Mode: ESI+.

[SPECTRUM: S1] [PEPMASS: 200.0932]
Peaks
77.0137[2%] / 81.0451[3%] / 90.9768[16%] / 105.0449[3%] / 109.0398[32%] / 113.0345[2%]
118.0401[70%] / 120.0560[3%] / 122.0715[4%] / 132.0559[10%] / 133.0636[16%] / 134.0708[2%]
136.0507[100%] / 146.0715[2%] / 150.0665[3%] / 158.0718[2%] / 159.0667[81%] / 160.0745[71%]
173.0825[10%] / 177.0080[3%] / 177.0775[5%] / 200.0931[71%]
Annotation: Composition C10H10N5+; not identified further. Estimated probability 0.93. Elutes at 780 s.
Fragment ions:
  118.0401 C6H4N3+ loss of C4H6N2
  122.0715 C6H8N3+ loss of C4H2N2
  132.0559 C7H6N3+ loss of C3H4N2
  133.0636 C7H7N3+•
  159.0667 C8H7N4+ loss of C2H3N
  160.0745 C8H8N4+•
  173.0825 C9H9N4+ loss of HCN
  200.0931 precursor

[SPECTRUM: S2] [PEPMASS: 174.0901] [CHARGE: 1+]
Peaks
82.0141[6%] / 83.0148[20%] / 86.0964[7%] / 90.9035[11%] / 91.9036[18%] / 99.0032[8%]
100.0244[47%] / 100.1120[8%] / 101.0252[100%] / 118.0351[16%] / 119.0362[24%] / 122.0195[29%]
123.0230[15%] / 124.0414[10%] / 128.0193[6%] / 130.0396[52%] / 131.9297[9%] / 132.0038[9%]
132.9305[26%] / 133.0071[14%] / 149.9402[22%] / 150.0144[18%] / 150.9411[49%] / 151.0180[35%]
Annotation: Low-mass fragments fit 130.0396 C7H4N3+, 100.1120 C6H14N+, 86.0964 C5H12N+. Elutes at 786 s.

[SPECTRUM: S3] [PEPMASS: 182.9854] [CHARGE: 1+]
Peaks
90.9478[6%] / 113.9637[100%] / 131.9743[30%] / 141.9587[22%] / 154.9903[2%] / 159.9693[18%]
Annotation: Likely inorganic or metal-containing ion. Estimated probability 0.80. Elutes at 791 s.

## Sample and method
Source given for the study: environmental samples
Instrument: Q Exactive
Study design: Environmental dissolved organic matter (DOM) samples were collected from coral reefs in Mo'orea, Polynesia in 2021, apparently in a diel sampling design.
Material: reef water dissolved organic matter
Setting: coral reef
Project: Moorea2021 Diel PearlJam Recharge
Tags: Coral reefs, DOM
MassIVE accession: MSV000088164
